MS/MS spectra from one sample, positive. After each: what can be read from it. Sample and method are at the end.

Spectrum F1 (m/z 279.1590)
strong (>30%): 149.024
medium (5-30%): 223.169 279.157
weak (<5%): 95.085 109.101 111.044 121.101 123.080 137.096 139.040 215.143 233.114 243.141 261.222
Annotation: Ion C16H23O4+, likely [M+H]+ of C16H22O4; structure open. Confidence 0.95. RT 579 s.
Ranked candidates for C16H22O4 [M+H]+: Dibutyl phthalate, CCCCOC(=O)c1ccccc1C(=O)OCCCC: 0.30 | Diisobutyl phthalate, CC(C)COC(=O)c1ccccc1C(=O)OCC(C)C: 0.07 | MEHP, CCCCC(CC)COC(=O)c1ccccc1C(=O)O: 0.05 | none of these: 0.58
Assigned peaks: 109.101 C8H13+ | 149.024 C8H5O3+ | 223.169 C14H23O2+ loss of C2O2 | 279.157 C16H23O4+ (precursor)

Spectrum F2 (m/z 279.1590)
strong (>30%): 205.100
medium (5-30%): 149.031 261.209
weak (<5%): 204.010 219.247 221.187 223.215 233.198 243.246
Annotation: Composition C16H23O4+; not identified further. A better scan would help confirm this. RT 580 s.

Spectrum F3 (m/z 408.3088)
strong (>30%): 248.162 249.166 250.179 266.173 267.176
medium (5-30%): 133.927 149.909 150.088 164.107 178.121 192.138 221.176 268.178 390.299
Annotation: Best ion formula, uncertain: C22H43NNaO4+. This ion alone may not settle the call. Confidence 0.66. RT 580 s.
Assigned peaks: 164.107 C10H14NO+ | 178.121 C9H17NNaO+ | 192.138 C12H18NO+ | 248.162 C13H23NNaO2+ | 250.179 C13H25NNaO2+ | 266.173 C13H25NNaO3+ | 390.299 C22H41NNaO3+ loss of H2O

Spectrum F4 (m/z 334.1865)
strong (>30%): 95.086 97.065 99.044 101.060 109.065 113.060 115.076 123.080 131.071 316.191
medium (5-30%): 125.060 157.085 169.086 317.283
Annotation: Best ion formula, uncertain: C15H28NO7+. This spectrum alone may not be enough to confirm it. Confidence 0.82. RT 590 s.
Assigned peaks: 95.086 C7H11+ | 97.065 C6H9O+ | 99.044 C5H7O2+ | 101.060 C5H9O2+ | 109.065 C7H9O+ | 113.060 C6H9O2+ | 115.076 C6H11O2+ | 123.080 C8H11O+ | 125.060 C7H9O2+ | 131.071 C6H11O3+ | 157.085 C8H13O3+ | 169.086 C9H13O3+

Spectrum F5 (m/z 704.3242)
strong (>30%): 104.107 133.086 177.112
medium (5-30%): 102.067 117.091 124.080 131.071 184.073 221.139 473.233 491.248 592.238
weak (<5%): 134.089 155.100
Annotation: Fragments with one fitting formula: 133.086 C6H13O3+, 131.071 C6H11O3+, 117.091 C6H13O2+, 104.107 C5H14NO+. Commonly read as 133.086 (polyethylene glycol unit), 104.107 (choline), though other structures fit. RT 594 s.

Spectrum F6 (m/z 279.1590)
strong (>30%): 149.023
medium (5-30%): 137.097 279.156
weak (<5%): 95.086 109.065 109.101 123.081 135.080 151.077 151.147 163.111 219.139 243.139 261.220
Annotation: Ion C16H23O4+, likely [M+H]+ of C16H22O4; structure open. Likely class: Benzene and substituted derivatives. Confidence 0.96. RT 597 s.
Ranked candidates for C16H22O4 [M+H]+: Dibutyl phthalate, CCCCOC(=O)c1ccccc1C(=O)OCCCC: 0.30 | Diisobutyl phthalate, CC(C)COC(=O)c1ccccc1C(=O)OCC(C)C: 0.07 | MEHP, CCCCC(CC)COC(=O)c1ccccc1C(=O)O: 0.05 | none of these: 0.58
Assigned peaks: 109.101 C8H13+ | 137.097 C9H13O+ | 149.023 C8H5O3+

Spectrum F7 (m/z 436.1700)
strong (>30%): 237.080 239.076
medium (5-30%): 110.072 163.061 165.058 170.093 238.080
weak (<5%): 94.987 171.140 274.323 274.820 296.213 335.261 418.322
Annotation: Fragments with one fitting formula: 170.093 C7H12N3O2+, 163.061 C7H7N4O+. RT 603 s.

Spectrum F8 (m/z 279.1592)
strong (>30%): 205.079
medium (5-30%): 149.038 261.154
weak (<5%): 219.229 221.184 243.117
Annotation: Composition C16H23O4+; not identified further. A better scan would help confirm this. Much of the strong signal is not assigned to this ion. RT 608 s.

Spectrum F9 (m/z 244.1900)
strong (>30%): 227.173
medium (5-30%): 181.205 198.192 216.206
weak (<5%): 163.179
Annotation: Best ion formula, uncertain: C13H26NO3+. A better scan would help confirm this. Much of the strong signal is not assigned to this ion. RT 610 s.

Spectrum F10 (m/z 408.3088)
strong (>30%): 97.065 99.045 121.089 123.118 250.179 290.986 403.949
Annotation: Best ion formula, uncertain: C22H43NNaO4+. A better scan would help confirm this. Confidence 0.72. RT 613 s.
Assigned peaks: 97.065 C6H9O+ | 99.045 C5H7O2+ | 121.089 C8H11N+• | 123.118 C9H15+

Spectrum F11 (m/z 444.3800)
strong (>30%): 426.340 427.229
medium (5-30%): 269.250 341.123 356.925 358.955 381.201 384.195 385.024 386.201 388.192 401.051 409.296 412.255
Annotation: Reads as siloxane background ion. A better scan would help confirm this. Confidence 0.93. RT 616 s.

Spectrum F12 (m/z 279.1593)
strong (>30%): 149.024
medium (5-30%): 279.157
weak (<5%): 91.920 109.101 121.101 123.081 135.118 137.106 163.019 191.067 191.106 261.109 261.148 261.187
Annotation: Tentatively Dibutyl phthalate, CCCCOC(=O)c1ccccc1C(=O)OCCCC or a related isomer (C16H22O4, [M+H]+). Confidence 0.50. RT 617 s.
Ranked candidates for C16H22O4 [M+H]+: Dibutyl phthalate, CCCCOC(=O)c1ccccc1C(=O)OCCCC: 0.50 | Diisobutyl phthalate, CC(C)COC(=O)c1ccccc1C(=O)OCC(C)C: 0.07 | MEHP, CCCCC(CC)COC(=O)c1ccccc1C(=O)O: 0.05 | none of these: 0.38
Assigned peaks: 149.024 C8H5O3+ | 279.157 C16H23O4+ (precursor)

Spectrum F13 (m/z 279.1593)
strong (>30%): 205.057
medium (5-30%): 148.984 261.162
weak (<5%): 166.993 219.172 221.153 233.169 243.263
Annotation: Composition C16H23O4+; not identified further. A better scan would help confirm this. Much of the strong signal is not assigned to this ion. RT 617 s.

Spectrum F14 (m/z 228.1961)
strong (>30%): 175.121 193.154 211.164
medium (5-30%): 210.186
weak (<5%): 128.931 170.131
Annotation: Best ion formula, uncertain: C13H26NO2+. Much of the strong signal is not assigned to this ion. RT 618 s.

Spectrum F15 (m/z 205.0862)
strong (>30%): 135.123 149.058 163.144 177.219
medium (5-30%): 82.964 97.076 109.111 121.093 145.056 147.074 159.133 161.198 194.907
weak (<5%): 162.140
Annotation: Best ion formula, uncertain: C12H13O3+. A better scan would help confirm this. Much of the strong signal is not assigned to this ion. RT 624 s.

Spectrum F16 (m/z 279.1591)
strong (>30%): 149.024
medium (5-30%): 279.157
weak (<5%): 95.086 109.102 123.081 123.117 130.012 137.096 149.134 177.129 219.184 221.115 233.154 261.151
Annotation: Tentatively Dibutyl phthalate, CCCCOC(=O)c1ccccc1C(=O)OCCCC or a related isomer (C16H22O4, [M+H]+). Confidence 0.51. RT 626 s.
Ranked candidates for C16H22O4 [M+H]+: Dibutyl phthalate, CCCCOC(=O)c1ccccc1C(=O)OCCCC: 0.51 | Diisobutyl phthalate, CC(C)COC(=O)c1ccccc1C(=O)OCC(C)C: 0.07 | MEHP, CCCCC(CC)COC(=O)c1ccccc1C(=O)O: 0.05 | none of these: 0.37
Assigned peaks: 109.102 C8H13+ | 137.096 C9H13O+ | 149.024 C8H5O3+ | 279.157 C16H23O4+ (precursor)

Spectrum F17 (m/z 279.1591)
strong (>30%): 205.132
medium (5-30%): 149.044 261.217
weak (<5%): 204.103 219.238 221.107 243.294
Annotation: Composition C16H23O4+; not identified further. A better scan would help confirm this. Much of the strong signal is not assigned to this ion. RT 627 s.

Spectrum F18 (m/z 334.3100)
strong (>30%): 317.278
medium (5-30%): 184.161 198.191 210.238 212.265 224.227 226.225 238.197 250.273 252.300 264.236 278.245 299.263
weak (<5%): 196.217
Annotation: Best ion formula, uncertain: C22H40NO+. A better scan would help confirm this. Much of the strong signal is not assigned to this ion. RT 632 s.

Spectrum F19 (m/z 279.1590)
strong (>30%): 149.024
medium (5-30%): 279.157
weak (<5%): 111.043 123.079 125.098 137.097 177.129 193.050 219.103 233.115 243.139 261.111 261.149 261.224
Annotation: [M+H]+ of C16H22O4; probably Dibutyl phthalate, CCCCOC(=O)c1ccccc1C(=O)OCCCC or a near isomer. Likely class: Benzene and substituted derivatives. A better scan would help confirm this. Confidence 0.71. RT 636 s.
Ranked candidates for C16H22O4 [M+H]+: Dibutyl phthalate, CCCCOC(=O)c1ccccc1C(=O)OCCCC: 0.71 | Diisobutyl phthalate, CC(C)COC(=O)c1ccccc1C(=O)OCC(C)C: 0.07 | Octyl hydrogen phthalate, CCCCCCCCOC(=O)c1ccccc1C(=O)O: 0.03 | none of these: 0.19
Assigned peaks: 149.024 C8H5O3+ | 279.157 C16H23O4+ (precursor)

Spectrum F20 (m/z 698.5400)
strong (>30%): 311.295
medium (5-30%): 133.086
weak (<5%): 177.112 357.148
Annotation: Tentatively CCCCCCCCCCCCCCCCCC(=O)OCCOCCOCCOCCOCCOCCOCCOCCOCCO or a related isomer (C36H72O11, [M+NH4]+). Confidence 0.67. RT 639 s.
Ranked candidates for C36H72O11 [M+NH4]+: CCCCCCCCCCCCCCCCCC(=O)OCCOCCOCCOCCOCCOCCOCCOCCOCCO: 0.67 | none of these: 0.33
Assigned peaks: 133.086 C6H13O3+ | 311.295 C20H39O2+

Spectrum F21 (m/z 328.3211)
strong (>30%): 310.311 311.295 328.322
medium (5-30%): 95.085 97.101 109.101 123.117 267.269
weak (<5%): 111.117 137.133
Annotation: [M+H]+ of C20H41NO2; probably NAE 18:0, CCCCCCCCCCCCCCCCCC(=O)NCCO or a near isomer. Likely class: Organonitrogen compounds. Confidence 0.70. RT 641 s.
Ranked candidates for C20H41NO2 [M+H]+: NAE 18:0, CCCCCCCCCCCCCCCCCC(=O)NCCO: 0.70 | none of these: 0.30
Assigned peaks: 95.085 C7H11+ | 97.101 C7H13+ | 109.101 C8H13+ | 123.117 C9H15+ | 267.269 C18H35O+ loss of C2H7NO | 310.311 C20H40NO+ loss of H2O | 311.295 C20H39O2+ loss of NH3 | 328.322 C20H42NO2+ (precursor)

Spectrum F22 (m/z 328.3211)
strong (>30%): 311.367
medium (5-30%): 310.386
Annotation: Best ion formula, uncertain: C20H42NO2+. Much of the strong signal is not assigned to this ion. RT 642 s.

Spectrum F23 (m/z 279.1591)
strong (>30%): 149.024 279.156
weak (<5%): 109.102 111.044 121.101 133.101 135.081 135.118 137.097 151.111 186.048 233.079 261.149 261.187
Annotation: Tentatively Dibutyl phthalate, CCCCOC(=O)c1ccccc1C(=O)OCCCC or a related isomer (C16H22O4, [M+H]+). Confidence 0.50. RT 649 s.
Ranked candidates for C16H22O4 [M+H]+: Dibutyl phthalate, CCCCOC(=O)c1ccccc1C(=O)OCCCC: 0.50 | Diisobutyl phthalate, CC(C)COC(=O)c1ccccc1C(=O)OCC(C)C: 0.07 | MEHP, CCCCC(CC)COC(=O)c1ccccc1C(=O)O: 0.05 | none of these: 0.38
Assigned peaks: 137.097 C9H13O+ | 149.024 C8H5O3+ | 279.156 C16H23O4+ (precursor)

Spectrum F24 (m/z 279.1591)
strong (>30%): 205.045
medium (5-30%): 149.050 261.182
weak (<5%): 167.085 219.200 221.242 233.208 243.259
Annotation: Composition C16H23O4+; not identified further. A better scan would help confirm this. Much of the strong signal is not assigned to this ion. RT 649 s.

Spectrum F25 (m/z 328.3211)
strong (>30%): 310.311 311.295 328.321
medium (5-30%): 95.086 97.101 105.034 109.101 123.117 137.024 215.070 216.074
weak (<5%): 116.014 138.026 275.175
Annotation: [M+H]+ of C20H41NO2; probably NAE 18:0, CCCCCCCCCCCCCCCCCC(=O)NCCO or a near isomer. Confidence 0.71. RT 655 s.
Ranked candidates for C20H41NO2 [M+H]+: NAE 18:0, CCCCCCCCCCCCCCCCCC(=O)NCCO: 0.71 | none of these: 0.29
Assigned peaks: 95.086 C7H11+ | 97.101 C7H13+ | 109.101 C8H13+ | 123.117 C9H15+ | 310.311 C20H40NO+ loss of H2O | 311.295 C20H39O2+ loss of NH3 | 328.321 C20H42NO2+ (precursor)

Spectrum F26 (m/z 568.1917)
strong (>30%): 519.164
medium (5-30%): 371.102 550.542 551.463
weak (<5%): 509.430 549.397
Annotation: Reads as siloxane background ion. A better scan would help confirm this. Confidence 0.93. RT 661 s.

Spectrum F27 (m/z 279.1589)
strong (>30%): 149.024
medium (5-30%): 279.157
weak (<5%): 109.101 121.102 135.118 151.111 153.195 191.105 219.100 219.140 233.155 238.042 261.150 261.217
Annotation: Ion C16H23O4+, likely [M+H]+ of C16H22O4; structure open. Confidence 0.95. RT 662 s.
Ranked candidates for C16H22O4 [M+H]+: Dibutyl phthalate, CCCCOC(=O)c1ccccc1C(=O)OCCCC: 0.30 | Diisobutyl phthalate, CC(C)COC(=O)c1ccccc1C(=O)OCC(C)C: 0.07 | MEHP, CCCCC(CC)COC(=O)c1ccccc1C(=O)O: 0.05 | none of these: 0.58
Assigned peaks: 149.024 C8H5O3+ | 279.157 C16H23O4+ (precursor)

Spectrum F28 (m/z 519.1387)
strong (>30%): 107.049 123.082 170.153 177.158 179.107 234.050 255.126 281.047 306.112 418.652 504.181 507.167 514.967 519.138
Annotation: Reads as siloxane background ion. A better scan would help confirm this. Confidence 0.93. RT 667 s.

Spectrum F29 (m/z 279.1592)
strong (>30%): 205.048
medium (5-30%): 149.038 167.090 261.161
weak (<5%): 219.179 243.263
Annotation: Composition C16H23O4+; not identified further. A better scan would help confirm this. Much of the strong signal is not assigned to this ion. RT 670 s.

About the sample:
MS platform: LTQ Velos ETD
Method: lipidomics LC-MS/MS positive mode
Run type: pooled QC
Title: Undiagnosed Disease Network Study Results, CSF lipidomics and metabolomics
